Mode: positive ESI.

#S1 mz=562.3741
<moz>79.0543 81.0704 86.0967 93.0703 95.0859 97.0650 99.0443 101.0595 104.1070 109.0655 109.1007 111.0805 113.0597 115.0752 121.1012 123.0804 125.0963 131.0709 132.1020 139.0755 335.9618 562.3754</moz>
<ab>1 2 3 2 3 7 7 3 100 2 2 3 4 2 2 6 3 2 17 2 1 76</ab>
<annotation>"" "" "" "" "" "C6H9O+" "C5H7O2+" "" "C5H14NO+" "" "" "" "C6H9O2+" "" "" "" "" "" "C6H14NO2+" "" "" "precursor"</annotation>
Annotation: Tentatively LDGCC 22:6, CCC=CCC=CCC=CCC=CCC=CCC=CCCC(=O)OCC(O)COC(OCC[N+](C)(C)C)C(=O)[O-] or a related isomer (C32H51NO7, [M+H]+). (p = 0.65). Retention 10.1 min.
Structure candidates for C32H51NO7 [M+H]+, most likely first: LDGCC 22:6, CCC=CCC=CCC=CCC=CCC=CCC=CCCC(=O)OCC(O)COC(OCC[N+](C)(C)C)C(=O)[O-]: 65%; CCC=CCC=CCC=CCC=CCC=CCC=CCCC(=O)OC(CO)COC(OCC[N+](C)(C)C)C(=O)[O-] (in silico): 3%; other: 32%

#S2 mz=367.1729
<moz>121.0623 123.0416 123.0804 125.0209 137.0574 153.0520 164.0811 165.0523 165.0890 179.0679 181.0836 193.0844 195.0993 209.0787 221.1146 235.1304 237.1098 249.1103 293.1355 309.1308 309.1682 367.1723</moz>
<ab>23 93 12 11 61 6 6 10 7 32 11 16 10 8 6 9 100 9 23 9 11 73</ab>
<annotation>"C6H10NaO+" "" "" "C4H6NaO3+" "" "C6H10NaO3+" "" "C7H10NaO3+" "C8H14NaO2+" "" "C8H14NaO3+" "C9H14NaO3+" "C9H16NaO3+" "C9H14NaO4+" "C11H18NaO3+" "C12H20NaO3+" "C11H18NaO4+" "C12H18NaO4+" "C14H22NaO5+ (C3H6O2 lost)" "C14H22NaO6+ (C3H6O lost)" "C15H26NaO5+ (C2H2O2 lost)" "precursor"</annotation>
Annotation: Ion C17H28NaO7+, likely [M+Na]+ of C17H28O7; structure open. (p = 0.84). Retention 10.1 min.

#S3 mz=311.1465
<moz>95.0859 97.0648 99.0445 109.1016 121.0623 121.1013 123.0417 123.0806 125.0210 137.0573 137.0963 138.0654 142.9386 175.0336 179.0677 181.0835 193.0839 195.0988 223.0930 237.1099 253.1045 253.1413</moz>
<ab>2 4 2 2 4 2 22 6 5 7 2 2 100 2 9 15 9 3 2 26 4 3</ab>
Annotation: Tentative composition C14H24NaO6+. Retention 10.1 min.

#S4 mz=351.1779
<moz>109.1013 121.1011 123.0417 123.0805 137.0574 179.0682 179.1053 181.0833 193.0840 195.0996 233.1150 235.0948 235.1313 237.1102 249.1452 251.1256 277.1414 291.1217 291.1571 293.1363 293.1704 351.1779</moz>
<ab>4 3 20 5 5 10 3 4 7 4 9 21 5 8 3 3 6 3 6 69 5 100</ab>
<annotation>"C8H13+" "C9H13+" "" "" "" "" "C9H16NaO2+" "C8H14NaO3+" "C9H14NaO3+" "C9H16NaO3+" "C12H18NaO3+" "C11H16NaO4+" "C12H20NaO3+" "C11H18NaO4+" "" "C12H20NaO4+" "C14H22NaO4+ (C3H6O2 lost)" "C14H20NaO5+ (C3H8O lost)" "C15H24NaO4+ (C2H4O2 lost)" "C14H22NaO5+ (C3H6O lost)" "" "precursor"</annotation>
Annotation: Ion C17H28NaO6+, likely [M+Na]+ of C17H28O6; structure open. (p = 0.86). Retention 10.1 min.

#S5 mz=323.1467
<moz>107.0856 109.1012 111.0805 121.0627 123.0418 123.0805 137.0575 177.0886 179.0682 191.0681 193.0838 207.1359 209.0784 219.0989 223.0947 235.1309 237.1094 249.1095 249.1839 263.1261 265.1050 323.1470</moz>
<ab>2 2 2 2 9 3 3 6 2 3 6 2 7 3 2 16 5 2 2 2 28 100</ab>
<annotation>"C8H11+" "C8H13+" "C7H11O+" "C6H10NaO+" "" "" "" "C9H14NaO2+" "" "C9H12NaO3+" "C9H14NaO3+" "C11H20NaO2+" "C9H14NaO4+" "C11H16NaO3+" "C10H16NaO4+" "C12H20NaO3+ (C3H4O3 lost)" "C11H18NaO4+ (C4H6O2 lost)" "C12H18NaO4+ (C3H6O2 lost)" "" "C13H20NaO4+ (C2H4O2 lost)" "C12H18NaO5+ (C3H6O lost)" "precursor"</annotation>
Annotation: Ion C15H24NaO6+, likely [M+Na]+ of C15H24O6; structure open. (p = 0.87). Retention 10.2 min.

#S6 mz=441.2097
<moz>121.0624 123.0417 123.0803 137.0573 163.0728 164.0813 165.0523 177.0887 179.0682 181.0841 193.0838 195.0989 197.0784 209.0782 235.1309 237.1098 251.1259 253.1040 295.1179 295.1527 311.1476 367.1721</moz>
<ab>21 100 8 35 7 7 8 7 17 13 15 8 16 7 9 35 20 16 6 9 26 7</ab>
<annotation>"C6H10NaO+" "" "" "" "C8H12NaO2+" "" "C7H10NaO3+" "C9H14NaO2+" "" "C8H14NaO3+" "C9H14NaO3+" "C9H16NaO3+" "C8H14NaO4+" "C9H14NaO4+" "C12H20NaO3+" "C11H18NaO4+" "C12H20NaO4+" "C11H18NaO5+" "" "C14H24NaO5+" "C14H24NaO6+" "C17H28NaO7+ (C3H6O2 lost)"</annotation>
Annotation: Ion C20H34NaO9+, likely [M+Na]+ of C20H34O9; structure open. (p = 0.87). Retention 10.2 min.

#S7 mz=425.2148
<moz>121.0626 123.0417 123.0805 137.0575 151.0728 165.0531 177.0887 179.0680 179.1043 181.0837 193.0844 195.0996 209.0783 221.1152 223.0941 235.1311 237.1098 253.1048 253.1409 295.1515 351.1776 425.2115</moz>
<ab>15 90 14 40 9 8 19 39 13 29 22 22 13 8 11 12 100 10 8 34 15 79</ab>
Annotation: Candidate ion formulas, none certain: C20H34NaO8+, score 0.31. Retention 10.2 min.

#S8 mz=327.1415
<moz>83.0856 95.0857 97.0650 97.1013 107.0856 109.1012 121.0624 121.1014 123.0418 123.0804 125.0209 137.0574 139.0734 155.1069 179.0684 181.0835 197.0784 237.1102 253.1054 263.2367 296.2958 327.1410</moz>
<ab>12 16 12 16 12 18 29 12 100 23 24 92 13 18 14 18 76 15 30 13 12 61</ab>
<annotation>"C6H11+" "C7H11+" "C6H9O+" "C7H13+" "C8H11+" "C8H13+" "C6H10NaO+" "C9H13+" "" "" "C4H6NaO3+" "" "C6H12NaO2+" "C9H15O2+" "" "C8H14NaO3+" "C8H14NaO4+" "C11H18NaO4+ (C3H6O3 lost)" "C11H18NaO5+ (C3H6O2 lost)" "" "" "precursor"</annotation>
Annotation: Ion C14H24NaO7+, likely [M+Na]+ of C14H24O7; structure open. This scan alone may not settle the call. (p = 0.81). Retention 10.2 min.

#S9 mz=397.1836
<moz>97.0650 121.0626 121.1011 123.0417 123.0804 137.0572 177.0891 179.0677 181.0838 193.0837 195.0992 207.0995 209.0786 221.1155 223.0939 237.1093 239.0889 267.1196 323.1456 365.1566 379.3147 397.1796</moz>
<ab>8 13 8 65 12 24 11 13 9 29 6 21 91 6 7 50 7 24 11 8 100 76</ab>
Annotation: Low-mass fragments fit 121.1011 C9H13+, 97.0650 C6H9O+. Retention 10.2 min.

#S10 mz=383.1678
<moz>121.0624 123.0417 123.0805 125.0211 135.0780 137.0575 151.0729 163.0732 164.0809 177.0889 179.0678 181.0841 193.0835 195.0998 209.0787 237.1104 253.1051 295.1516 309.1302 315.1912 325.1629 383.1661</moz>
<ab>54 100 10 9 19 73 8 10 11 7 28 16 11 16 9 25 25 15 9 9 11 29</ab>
<annotation>"C6H10NaO+" "" "" "C4H6NaO3+" "C7H12NaO+" "" "C7H12NaO2+" "C8H12NaO2+" "" "C9H14NaO2+" "" "C8H14NaO3+" "C9H14NaO3+" "C9H16NaO3+" "C9H14NaO4+" "C11H18NaO4+" "C11H18NaO5+" "C14H24NaO5+ (C3H4O3 lost)" "C14H22NaO6+ (C3H6O2 lost)" "" "C15H26NaO6+ (C2H2O2 lost)" "precursor"</annotation>
Annotation: Ion C17H28NaO8+, likely [M+Na]+ of C17H28O8; structure open. (p = 0.83). Retention 10.2 min.

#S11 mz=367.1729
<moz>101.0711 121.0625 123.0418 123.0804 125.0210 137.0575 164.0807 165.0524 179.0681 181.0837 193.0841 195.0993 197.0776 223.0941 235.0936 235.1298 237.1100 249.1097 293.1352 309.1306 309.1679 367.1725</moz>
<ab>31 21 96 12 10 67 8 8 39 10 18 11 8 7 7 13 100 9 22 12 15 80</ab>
<annotation>"" "C6H10NaO+" "" "" "C4H6NaO3+" "" "" "C7H10NaO3+" "" "C8H14NaO3+" "C9H14NaO3+" "C9H16NaO3+" "" "C10H16NaO4+" "C11H16NaO4+" "C12H20NaO3+" "C11H18NaO4+" "C12H18NaO4+" "C14H22NaO5+ (C3H6O2 lost)" "C14H22NaO6+ (C3H6O lost)" "C15H26NaO5+ (C2H2O2 lost)" "precursor"</annotation>
Annotation: Ion C17H28NaO7+, likely [M+Na]+ of C17H28O7; structure open. (p = 0.84). Retention 10.2 min.

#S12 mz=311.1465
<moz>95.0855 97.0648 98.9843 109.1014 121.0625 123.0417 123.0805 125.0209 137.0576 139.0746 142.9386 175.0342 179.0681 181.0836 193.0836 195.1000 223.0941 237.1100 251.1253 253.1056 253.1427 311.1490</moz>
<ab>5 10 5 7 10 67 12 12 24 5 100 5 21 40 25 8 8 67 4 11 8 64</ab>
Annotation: Low-mass fragments fit 109.1014 C8H13+, 97.0648 C6H9O+. Retention 10.3 min.

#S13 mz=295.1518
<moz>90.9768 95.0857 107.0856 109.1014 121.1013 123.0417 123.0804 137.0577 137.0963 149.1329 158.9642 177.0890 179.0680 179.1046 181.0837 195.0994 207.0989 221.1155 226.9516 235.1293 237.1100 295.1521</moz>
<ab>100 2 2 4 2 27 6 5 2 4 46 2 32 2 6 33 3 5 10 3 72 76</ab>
<annotation>"" "" "" "" "" "" "" "" "" "" "" "" "" "" "C8H14NaO3+" "C9H16NaO3+" "" "C11H18NaO3+ (C3H6O2 lost)" "" "" "C11H18NaO4+ (C3H6O lost)" "precursor"</annotation>
Annotation: Tentative composition C14H24NaO5+. (p = 0.58). Retention 10.3 min.

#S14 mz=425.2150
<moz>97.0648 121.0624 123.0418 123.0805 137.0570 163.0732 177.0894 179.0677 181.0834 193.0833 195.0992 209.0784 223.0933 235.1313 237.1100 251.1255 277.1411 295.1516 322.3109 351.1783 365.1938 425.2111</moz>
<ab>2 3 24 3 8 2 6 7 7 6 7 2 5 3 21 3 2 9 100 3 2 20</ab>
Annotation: Tentative composition C20H34NaO8+. This scan alone may not settle the call. Some main peaks are unassigned, so the spectrum may be mixed. Retention 10.3 min.

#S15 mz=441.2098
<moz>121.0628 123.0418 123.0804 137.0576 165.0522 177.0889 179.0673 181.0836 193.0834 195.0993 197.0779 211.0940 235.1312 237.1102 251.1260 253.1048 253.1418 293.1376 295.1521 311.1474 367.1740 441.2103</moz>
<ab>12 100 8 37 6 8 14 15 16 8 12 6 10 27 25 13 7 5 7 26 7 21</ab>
<annotation>"C6H10NaO+" "" "" "" "C7H10NaO3+" "C9H14NaO2+" "" "C8H14NaO3+" "C9H14NaO3+" "C9H16NaO3+" "C8H14NaO4+" "C9H16NaO4+" "C12H20NaO3+" "C11H18NaO4+" "C12H20NaO4+" "C11H18NaO5+" "C12H22NaO4+" "" "C14H24NaO5+" "C14H24NaO6+" "" "precursor"</annotation>
Annotation: Ion C20H34NaO9+, likely [M+Na]+ of C20H34O9; structure open. (p = 0.87). Retention 10.3 min.

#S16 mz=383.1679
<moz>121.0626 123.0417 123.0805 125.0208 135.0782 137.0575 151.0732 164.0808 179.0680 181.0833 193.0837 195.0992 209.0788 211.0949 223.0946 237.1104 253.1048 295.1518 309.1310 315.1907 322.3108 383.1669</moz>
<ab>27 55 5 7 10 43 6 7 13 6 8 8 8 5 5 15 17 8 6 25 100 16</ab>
<annotation>"C6H10NaO+" "" "" "C4H6NaO3+" "C7H12NaO+" "" "C7H12NaO2+" "" "" "C8H14NaO3+" "C9H14NaO3+" "C9H16NaO3+" "C9H14NaO4+" "C9H16NaO4+" "C10H16NaO4+" "C11H18NaO4+" "C11H18NaO5+" "C14H24NaO5+ (C3H4O3 lost)" "C14H22NaO6+ (C3H6O2 lost)" "" "" "precursor"</annotation>
Annotation: Ion C17H28NaO8+, likely [M+Na]+ of C17H28O8; structure open. (p = 0.80). Retention 10.3 min.

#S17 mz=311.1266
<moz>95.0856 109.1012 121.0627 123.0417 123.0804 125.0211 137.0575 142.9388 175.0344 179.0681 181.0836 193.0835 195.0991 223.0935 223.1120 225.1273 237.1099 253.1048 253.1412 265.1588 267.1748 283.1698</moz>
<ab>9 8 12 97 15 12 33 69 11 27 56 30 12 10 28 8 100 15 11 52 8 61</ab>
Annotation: Tentative composition C19H19O4+. Possibly formed in the source. Some main peaks are unassigned, so the spectrum may be mixed. Retention 10.3 min.

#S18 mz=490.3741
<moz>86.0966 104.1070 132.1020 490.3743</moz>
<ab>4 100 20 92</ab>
<annotation>"" "C5H14NO+" "C6H14NO2+" "precursor"</annotation>
Annotation: Likely LDGCC 16:0, CCCCCCCCCCCCCCCC(=O)OCC(O)COC(OCC[N+](C)(C)C)C(=O)[O-] or a close isomer (C26H51NO7, [M+H]+). (p = 0.84). Retention 10.3 min.
Structure candidates for C26H51NO7 [M+H]+, most likely first: LDGCC 16:0, CCCCCCCCCCCCCCCC(=O)OCC(O)COC(OCC[N+](C)(C)C)C(=O)[O-]: 84%; other: 16%

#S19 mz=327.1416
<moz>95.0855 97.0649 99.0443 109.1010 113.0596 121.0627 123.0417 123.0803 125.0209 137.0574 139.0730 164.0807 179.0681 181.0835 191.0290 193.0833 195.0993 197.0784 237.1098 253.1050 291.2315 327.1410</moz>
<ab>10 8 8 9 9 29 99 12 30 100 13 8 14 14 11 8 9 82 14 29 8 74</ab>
<annotation>"C7H11+" "C6H9O+" "C5H7O2+" "C8H13+" "C6H9O2+" "C6H10NaO+" "" "" "C4H6NaO3+" "" "C6H12NaO2+" "" "" "C8H14NaO3+" "" "C9H14NaO3+" "C9H16NaO3+" "C8H14NaO4+" "C11H18NaO4+ (C3H6O3 lost)" "C11H18NaO5+ (C3H6O2 lost)" "" "precursor"</annotation>
Annotation: Ion C14H24NaO7+, likely [M+Na]+ of C14H24O7; structure open. (p = 0.83). Retention 10.4 min.

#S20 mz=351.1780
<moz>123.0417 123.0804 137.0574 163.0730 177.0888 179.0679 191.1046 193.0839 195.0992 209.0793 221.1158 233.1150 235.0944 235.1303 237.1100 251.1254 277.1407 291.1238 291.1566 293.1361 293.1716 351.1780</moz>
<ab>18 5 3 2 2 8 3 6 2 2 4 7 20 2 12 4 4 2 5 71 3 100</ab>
<annotation>"" "" "" "" "" "" "" "C9H14NaO3+" "" "" "C11H18NaO3+" "C12H18NaO3+" "C11H16NaO4+" "" "C11H18NaO4+" "C12H20NaO4+" "C14H22NaO4+ (C3H6O2 lost)" "" "C15H24NaO4+ (C2H4O2 lost)" "C14H22NaO5+ (C3H6O lost)" "C15H26NaO4+ (C2H2O2 lost)" "precursor"</annotation>
Annotation: Ion C17H28NaO6+, likely [M+Na]+ of C17H28O6; structure open. (p = 0.87). Retention 10.4 min.

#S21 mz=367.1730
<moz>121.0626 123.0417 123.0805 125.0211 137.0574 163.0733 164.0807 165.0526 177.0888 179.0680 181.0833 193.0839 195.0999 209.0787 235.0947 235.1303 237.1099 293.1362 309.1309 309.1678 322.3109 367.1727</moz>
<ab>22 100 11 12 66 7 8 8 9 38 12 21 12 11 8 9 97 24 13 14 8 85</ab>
<annotation>"C6H10NaO+" "" "" "C4H6NaO3+" "" "C8H12NaO2+" "" "C7H10NaO3+" "C9H14NaO2+" "" "C8H14NaO3+" "C9H14NaO3+" "C9H16NaO3+" "C9H14NaO4+" "C11H16NaO4+" "C12H20NaO3+" "C11H18NaO4+" "C14H22NaO5+ (C3H6O2 lost)" "C14H22NaO6+ (C3H6O lost)" "C15H26NaO5+ (C2H2O2 lost)" "" "precursor"</annotation>
Annotation: Ion C17H28NaO7+, likely [M+Na]+ of C17H28O7; structure open. (p = 0.84). Retention 10.4 min.

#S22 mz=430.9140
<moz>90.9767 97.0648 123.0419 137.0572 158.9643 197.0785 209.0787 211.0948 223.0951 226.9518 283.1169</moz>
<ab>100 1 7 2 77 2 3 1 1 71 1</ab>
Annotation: Likely salt cluster ion: C6H6O12Na7+. (p = 0.84). Retention 10.4 min.

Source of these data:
Source given for the study: Coral
MS platform: Q Exactive
Dataset: Coral Organelles
